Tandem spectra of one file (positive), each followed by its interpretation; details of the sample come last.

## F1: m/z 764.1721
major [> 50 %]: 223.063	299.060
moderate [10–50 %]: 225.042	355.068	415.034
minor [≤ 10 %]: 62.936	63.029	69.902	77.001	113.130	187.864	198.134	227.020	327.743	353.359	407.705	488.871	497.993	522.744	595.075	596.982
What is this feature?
Reads as siloxane background ion. This scan alone may not settle the call. (p = 0.93). RT = 1398 s

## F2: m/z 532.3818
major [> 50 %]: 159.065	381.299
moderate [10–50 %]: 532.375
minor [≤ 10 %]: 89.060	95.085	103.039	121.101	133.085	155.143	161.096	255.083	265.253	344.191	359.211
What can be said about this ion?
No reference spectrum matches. Tentative formulas, best first: C28H54NO8+, score 0.69. Assuming C28H54NO8+: assigned ions: 381.299 C23H41O4+, 161.096 C11H13O+, 159.065 C7H11O4+, 155.143 C10H19O+, 121.101 C9H13+, 103.039 C4H7O3+, 95.085 C7H11+. RT = 1271 s

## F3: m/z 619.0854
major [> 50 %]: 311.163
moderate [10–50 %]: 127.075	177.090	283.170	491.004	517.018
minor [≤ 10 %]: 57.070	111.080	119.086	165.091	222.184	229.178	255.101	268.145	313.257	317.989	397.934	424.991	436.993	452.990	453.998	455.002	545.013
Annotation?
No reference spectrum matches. No formula scored well. Fragments with one fitting formula: 165.091 C10H13O2+, 127.075 C7H11O2+, 119.086 C9H11+, 111.080 C7H11O+. RT = 1279 s

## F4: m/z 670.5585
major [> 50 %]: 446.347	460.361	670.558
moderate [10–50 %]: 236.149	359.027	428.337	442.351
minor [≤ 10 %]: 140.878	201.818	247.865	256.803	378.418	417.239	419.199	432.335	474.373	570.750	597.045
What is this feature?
Tentative composition C39H76NO7+. RT = 1388 s.
Peaks: m/z 236.149 C10H22NO5+ | m/z 428.337 C24H46NO5+ | m/z 442.351 C25H48NO5+ | m/z 446.347 C24H48NO6+ | m/z 460.361 C25H50NO6+ | m/z 670.558 C39H76NO7+ (precursor)

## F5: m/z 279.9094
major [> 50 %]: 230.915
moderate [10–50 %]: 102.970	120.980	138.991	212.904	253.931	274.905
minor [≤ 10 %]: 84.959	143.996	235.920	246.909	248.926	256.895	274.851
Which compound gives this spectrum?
Reads as inorganic or metal-containing ion. (p = 0.65). RT = 1486 s

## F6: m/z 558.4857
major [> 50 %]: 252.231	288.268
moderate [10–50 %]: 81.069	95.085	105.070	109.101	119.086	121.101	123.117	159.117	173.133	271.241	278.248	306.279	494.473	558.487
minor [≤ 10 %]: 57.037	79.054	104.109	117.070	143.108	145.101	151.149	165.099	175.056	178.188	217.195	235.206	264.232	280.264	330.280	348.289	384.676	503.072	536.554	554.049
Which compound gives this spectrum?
Tentative composition C36H64NO3+. (p = 0.83). RT = 1372 s.
Peaks: m/z 79.054 C6H7+ | m/z 81.069 C6H9+ | m/z 95.085 C7H11+ | m/z 105.070 C8H9+ | m/z 109.101 C8H13+ | m/z 117.070 C9H9+ | m/z 119.086 C9H11+ | m/z 121.101 C9H13+ | m/z 123.117 C9H15+ | m/z 145.101 C11H13+ | m/z 159.117 C12H15+ | m/z 217.195 C16H25+ | m/z 235.206 C16H27O+ | m/z 252.231 C16H30NO+ | m/z 264.232 C17H30NO+ | m/z 271.241 C20H31+ | m/z 278.248 C18H32NO+ | m/z 288.268 C20H34N+ | m/z 306.279 C20H36NO+ | m/z 348.289 C22H38NO2+ | m/z 558.487 C36H64NO3+ (precursor)

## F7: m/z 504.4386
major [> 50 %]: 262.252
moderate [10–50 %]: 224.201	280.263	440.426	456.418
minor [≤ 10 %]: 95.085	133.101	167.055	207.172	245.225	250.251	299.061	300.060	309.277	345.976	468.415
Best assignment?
Ion C32H58NO3+, likely [M+H]+ of C32H57NO3; structure open. (p = 0.86). RT = 1320 s.
Peaks: m/z 95.085 C7H11+ | m/z 133.101 C10H13+ | m/z 224.201 C14H26NO+ | m/z 245.225 C18H29+ | m/z 250.251 C17H32N+ | m/z 262.252 C18H32N+ | m/z 280.263 C18H34NO+ | m/z 456.418 C31H54NO+ loss of CH4O2

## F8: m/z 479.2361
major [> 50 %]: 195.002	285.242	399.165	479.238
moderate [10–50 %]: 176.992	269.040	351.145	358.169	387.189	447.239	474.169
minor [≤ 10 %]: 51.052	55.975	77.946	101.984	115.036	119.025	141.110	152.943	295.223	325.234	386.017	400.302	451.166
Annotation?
Likely the lipid LPG 14:0 (C20H41O9P, [M+Na]+). (p = 0.84). RT = 1482 s.
Peaks: m/z 115.036 C3H8NaO3+ | m/z 176.992 C3H7NaO5P+ | m/z 195.002 C3H9NaO6P+ | m/z 269.040 C6H15NaO8P+ | m/z 285.242 C17H33O3+ | m/z 295.223 C16H32NaO3+ | m/z 325.234 C17H34NaO4+ | m/z 387.189 C17H33NaO6P+ loss of C3H8O3 | m/z 479.238 C20H41NaO9P+ (precursor)

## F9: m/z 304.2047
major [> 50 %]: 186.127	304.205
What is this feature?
The ion is C22H26N+. This scan alone may not settle the call. (p = 0.97). RT = 1245 s.
Peaks: m/z 186.127 C13H16N+ | m/z 304.205 C22H26N+ (precursor)

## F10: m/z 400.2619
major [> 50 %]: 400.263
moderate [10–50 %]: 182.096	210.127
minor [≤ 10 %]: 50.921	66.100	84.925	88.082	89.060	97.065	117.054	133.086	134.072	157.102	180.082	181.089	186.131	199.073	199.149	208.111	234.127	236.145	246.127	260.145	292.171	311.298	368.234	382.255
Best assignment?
Tentative composition C28H34NO+. (p = 0.77). RT = 1298 s.
Possible structures (probability): Aflavazole, Cc1cc2[nH]c3ccccc3c2c2c1CCC13C(O)CCC(C)C1(C)C(O)CC(C)C23 as [M+H-H2O]+ (0.15) | CC12CCC3=CC4=CC(O)CCC4CCC3C1CCC2c1ccc2ccncc2c1 as [M+H]+ (0.07) | CC12CCC(O)CC1=CCC1C2CCC2(C)C(c3cnc4cccccc3-4)=CCC12 as [M+H]+ (0.06) | CC1CCC2(C=O)C(=CCC3C4CC=C(n5ccc6ccccc65)C4(C)CCC32)C1 as [M+H]+ (0.06) | CC1CCC2(C)C(=CCC3C2CCC2(C=O)C(n4ccc5ccccc54)=CCC32)C1 as [M+H]+ (0.05) | none of these (0.61)
Peaks: m/z 97.065 C6H9O+ | m/z 134.072 C9H10O+• | m/z 182.096 C13H12N+ | m/z 208.111 C15H14N+ | m/z 210.127 C15H16N+ | m/z 234.127 C17H16N+ | m/z 246.127 C18H16N+ | m/z 400.263 C28H34NO+ (precursor)

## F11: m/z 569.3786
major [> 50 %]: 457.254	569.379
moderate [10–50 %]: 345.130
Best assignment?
[M+Na]+ of C33H54O6; probably Tris(2-ethylhexyl)trimellitate, CCCCC(CC)COC(=O)c1ccc(C(=O)OCC(CC)CCCC)c(C(=O)OCC(CC)CCCC)c1 or a near isomer. (p = 0.77). RT = 1438 s.
Possible structures for C33H54O6 [M+Na]+ (probability): trioctyl benzene-1,2,4-tricarboxylate, CCCCCCCCOC(=O)c1ccc(C(=O)OCCCCCCCC)c(C(=O)OCCCCCCCC)c1 (0.12) | Tris(2-ethylhexyl)trimellitate, CCCCC(CC)COC(=O)c1ccc(C(=O)OCC(CC)CCCC)c(C(=O)OCC(CC)CCCC)c1 (0.11) | trioctan-2-yl benzene-1,2,4-tricarboxylate, CCCCCCC(C)OC(=O)c1ccc(C(=O)OC(C)CCCCCC)c(C(=O)OC(C)CCCCCC)c1 (0.07) | tris(6-methylheptyl) benzene-1,2,4-tricarboxylate, CC(C)CCCCCOC(=O)c1ccc(C(=O)OCCCCCC(C)C)c(C(=O)OCCCCCC(C)C)c1 (0.05) | none of these (0.65)
Peaks: m/z 345.130 C17H22NaO6+ | m/z 457.254 C25H38NaO6+ | m/z 569.379 C33H54NaO6+ (precursor)

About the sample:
Source given for the study: environmental samples
Acquired on: LTQ Orbitrap Elite
Study design: Bulk seawater dissolved organic matter from a diatom bloom time series (SeaScape2019 Bloom 1+2) was profiled by non-targeted metabolomics. Samples were collected on successive days, with blanks and QC runs.
Material: bulk seawater dissolved organic matter
Extract: solid phase extraction, PPL 200 mg
Project: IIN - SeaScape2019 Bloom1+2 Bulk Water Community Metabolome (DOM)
